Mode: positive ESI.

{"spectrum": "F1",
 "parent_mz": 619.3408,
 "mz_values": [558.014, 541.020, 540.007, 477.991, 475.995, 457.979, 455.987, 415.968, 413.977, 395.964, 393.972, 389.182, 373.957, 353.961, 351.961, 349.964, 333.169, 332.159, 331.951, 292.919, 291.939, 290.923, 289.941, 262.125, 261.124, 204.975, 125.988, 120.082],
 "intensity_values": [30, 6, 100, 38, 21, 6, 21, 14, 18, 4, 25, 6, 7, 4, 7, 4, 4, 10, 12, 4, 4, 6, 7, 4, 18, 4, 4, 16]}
Tentative composition C30H53NO10P+. What was isolated is the M+1 isotope of that ion. RT 4.0 min.

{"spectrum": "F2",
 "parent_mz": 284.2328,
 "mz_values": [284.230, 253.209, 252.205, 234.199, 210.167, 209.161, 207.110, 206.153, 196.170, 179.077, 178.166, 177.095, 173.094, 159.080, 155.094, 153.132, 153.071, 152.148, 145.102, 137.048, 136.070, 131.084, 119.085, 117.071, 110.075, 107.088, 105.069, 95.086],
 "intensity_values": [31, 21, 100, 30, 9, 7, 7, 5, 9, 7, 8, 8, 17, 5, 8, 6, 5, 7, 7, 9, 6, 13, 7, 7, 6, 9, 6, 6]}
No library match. Tentative formulas, best first: C15H30N3O2+, score 0.10. Mass differences fit CH4O to 252.205. Fragments with one fitting formula: 95.086 C7H11+. RT 4.1 min.

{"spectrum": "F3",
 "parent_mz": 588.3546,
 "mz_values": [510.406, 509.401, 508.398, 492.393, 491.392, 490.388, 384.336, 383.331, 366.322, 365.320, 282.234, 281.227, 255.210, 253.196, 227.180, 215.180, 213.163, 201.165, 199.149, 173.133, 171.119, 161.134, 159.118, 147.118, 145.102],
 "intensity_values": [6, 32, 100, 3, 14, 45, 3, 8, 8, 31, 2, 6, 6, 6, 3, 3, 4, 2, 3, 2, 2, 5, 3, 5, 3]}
Tentative composition C30H51N3NaO7+. Another ion of the same compound would help confirm this. Much of the strong signal is not assigned to this ion. RT 4.2 min.

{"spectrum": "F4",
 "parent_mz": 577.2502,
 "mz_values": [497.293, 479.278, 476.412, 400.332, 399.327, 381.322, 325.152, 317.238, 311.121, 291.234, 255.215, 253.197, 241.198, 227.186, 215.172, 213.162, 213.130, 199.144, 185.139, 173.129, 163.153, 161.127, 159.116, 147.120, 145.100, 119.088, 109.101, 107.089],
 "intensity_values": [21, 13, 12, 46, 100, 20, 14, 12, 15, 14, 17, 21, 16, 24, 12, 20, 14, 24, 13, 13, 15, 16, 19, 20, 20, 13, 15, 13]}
The ion is C27H45O9S2+. Much of the strong signal is not assigned to this ion. RT 4.3 min.

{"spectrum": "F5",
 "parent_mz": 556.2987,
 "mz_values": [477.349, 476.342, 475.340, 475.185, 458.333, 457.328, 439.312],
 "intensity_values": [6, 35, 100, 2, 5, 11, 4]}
C27H48NaO8S+; most likely C27H48O8S as [M+Na]+. No structure assigned. Class: Steroids and steroid derivatives. What was isolated is the M+1 isotope of that ion. RT 4.4 min.

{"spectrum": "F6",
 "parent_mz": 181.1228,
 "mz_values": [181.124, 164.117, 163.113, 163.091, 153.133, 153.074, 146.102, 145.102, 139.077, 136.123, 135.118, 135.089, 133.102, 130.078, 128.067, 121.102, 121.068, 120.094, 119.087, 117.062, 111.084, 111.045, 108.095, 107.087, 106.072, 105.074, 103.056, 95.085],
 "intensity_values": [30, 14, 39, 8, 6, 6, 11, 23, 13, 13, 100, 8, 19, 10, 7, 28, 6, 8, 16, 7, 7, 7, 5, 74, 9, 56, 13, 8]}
Tentatively Dihydroactinidiolide, CC1(C)CCCC2(C)OC(=O)C=C12 (C11H16O2, [M+H]+). A better scan would help confirm this. RT 4.4 min.
Peaks:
- 181.124 C11H17O2+ (precursor)
- 145.102 C11H13+
- 135.118 C10H15+
- 133.102 C10H13+
- 121.102 C9H13+
- 111.045 C6H7O2+
- 107.087 C8H11+
- 95.085 C7H11+
Ranked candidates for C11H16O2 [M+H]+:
- Dihydroactinidiolide, CC1(C)CCCC2(C)OC(=O)C=C12, p=69%
- 3,6,6-trimethyl-4,5,7,7a-tetrahydro-1-benzofuran-2-one, CC1=C2CCC(C)(C)CC2OC1=O, p=6%
- 3,4-dimethyl-1-oxaspiro[4.5]dec-3-en-2-one, CC1=C(C)C2(CCCCC2)OC1=O, p=4%
- other, p=21%

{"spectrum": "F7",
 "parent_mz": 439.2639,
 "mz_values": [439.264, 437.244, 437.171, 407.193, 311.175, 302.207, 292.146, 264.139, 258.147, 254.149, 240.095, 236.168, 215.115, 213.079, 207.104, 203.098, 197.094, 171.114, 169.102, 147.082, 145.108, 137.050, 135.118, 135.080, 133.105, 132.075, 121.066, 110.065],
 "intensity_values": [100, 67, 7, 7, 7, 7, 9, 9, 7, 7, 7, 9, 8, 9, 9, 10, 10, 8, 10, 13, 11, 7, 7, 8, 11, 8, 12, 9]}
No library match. No confident formula. Fragments with one fitting formula: 135.118 C10H15+. RT 4.5 min.

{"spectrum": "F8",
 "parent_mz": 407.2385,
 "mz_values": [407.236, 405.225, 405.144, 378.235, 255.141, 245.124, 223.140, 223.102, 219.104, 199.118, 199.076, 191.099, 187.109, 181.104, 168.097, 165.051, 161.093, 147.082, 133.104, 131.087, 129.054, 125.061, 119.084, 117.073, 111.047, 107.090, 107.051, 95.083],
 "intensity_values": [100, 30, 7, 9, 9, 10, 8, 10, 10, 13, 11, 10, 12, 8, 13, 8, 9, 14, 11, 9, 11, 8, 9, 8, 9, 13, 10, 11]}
Tentative composition C21H36NaO6+. Another ion of the same compound would help confirm this. RT 4.5 min.

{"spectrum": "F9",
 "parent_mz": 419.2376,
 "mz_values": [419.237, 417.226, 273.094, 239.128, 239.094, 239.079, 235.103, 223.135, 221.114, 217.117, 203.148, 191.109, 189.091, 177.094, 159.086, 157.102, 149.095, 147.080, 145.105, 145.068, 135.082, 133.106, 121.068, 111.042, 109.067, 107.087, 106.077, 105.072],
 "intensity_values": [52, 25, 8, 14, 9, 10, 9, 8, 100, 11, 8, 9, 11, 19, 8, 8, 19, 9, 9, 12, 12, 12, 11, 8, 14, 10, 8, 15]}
Tentative composition C22H36NaO6+. A better scan would help confirm this. RT 4.6 min.
Peaks:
- 419.237 C22H36NaO6+ (precursor)
- 239.128 C13H19O4+
- 221.114 C11H18NaO3+
- 189.091 C12H13O2+
- 157.102 C12H13+
- 149.095 C10H13O+
- 147.080 C10H11O+
- 107.087 C8H11+

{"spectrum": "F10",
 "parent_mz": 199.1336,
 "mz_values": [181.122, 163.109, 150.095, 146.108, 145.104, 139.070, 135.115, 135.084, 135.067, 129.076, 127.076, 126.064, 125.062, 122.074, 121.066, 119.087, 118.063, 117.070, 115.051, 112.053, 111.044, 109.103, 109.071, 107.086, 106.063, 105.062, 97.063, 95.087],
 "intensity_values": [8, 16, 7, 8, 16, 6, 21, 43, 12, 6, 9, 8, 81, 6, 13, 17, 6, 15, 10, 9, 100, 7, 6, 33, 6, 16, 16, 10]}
Tentative composition C11H19O3+. Another ion of the same compound would help confirm this. RT 4.6 min.

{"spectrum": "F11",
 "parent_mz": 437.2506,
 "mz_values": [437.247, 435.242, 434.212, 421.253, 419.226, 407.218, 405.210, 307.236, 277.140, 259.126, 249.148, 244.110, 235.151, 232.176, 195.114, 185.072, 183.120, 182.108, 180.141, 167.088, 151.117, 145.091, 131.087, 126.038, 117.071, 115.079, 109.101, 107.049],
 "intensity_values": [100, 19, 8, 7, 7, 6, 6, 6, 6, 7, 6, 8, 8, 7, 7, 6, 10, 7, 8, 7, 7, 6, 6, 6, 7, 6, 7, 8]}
Tentative composition C22H38NaO7+. Another ion of the same compound would help confirm this. RT 4.7 min.

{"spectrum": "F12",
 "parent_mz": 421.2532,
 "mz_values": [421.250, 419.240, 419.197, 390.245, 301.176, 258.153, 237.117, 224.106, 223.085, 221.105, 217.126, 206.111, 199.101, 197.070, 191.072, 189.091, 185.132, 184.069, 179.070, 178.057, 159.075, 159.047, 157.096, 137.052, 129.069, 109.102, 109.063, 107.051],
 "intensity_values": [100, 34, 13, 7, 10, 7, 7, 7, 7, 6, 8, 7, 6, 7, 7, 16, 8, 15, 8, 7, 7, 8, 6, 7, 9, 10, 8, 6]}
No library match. No confident formula. Fragments with one fitting formula: 109.102 C8H13+. RT 5.0 min.

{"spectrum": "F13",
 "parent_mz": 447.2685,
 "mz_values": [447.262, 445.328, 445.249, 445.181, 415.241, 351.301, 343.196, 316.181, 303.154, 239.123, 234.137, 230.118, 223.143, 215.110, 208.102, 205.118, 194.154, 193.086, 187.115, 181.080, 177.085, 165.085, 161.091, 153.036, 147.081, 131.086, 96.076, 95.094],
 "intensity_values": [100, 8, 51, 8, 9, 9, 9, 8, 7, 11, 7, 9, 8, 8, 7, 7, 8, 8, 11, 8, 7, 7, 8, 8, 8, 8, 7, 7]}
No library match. No confident formula. Mass differences fit CH4O to 415.241. Fragments with one fitting formula: 161.091 C6H13N2O3+, 131.086 C10H11+. RT 5.1 min.

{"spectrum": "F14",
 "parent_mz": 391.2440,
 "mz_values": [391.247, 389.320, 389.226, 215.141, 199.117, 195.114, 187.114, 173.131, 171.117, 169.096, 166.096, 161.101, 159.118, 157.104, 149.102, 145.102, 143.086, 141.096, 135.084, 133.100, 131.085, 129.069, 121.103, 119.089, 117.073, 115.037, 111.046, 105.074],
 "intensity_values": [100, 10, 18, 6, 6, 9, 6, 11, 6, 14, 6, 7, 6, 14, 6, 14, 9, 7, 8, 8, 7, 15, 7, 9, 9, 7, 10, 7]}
The ion is C21H36NaO5+. Another ion of the same compound would help confirm this. RT 5.1 min.

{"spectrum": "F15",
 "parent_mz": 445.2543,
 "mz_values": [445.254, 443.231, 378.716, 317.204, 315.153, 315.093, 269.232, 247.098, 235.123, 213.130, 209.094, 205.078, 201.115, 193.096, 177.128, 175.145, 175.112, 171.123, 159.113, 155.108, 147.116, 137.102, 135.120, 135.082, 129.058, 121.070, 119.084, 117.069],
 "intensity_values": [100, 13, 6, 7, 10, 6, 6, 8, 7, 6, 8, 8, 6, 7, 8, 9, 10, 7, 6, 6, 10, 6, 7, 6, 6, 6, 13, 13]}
Tentative composition C24H38NaO6+. RT 5.2 min.

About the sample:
Source given for the study: animalia
Instrument: maXis
Preparation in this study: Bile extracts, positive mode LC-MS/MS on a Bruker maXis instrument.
Method: positive mode LC-MS/MS, maXis
Material: bile
Study: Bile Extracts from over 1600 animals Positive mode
Keywords: Bile Acids, Animals, Bile Salts
Repository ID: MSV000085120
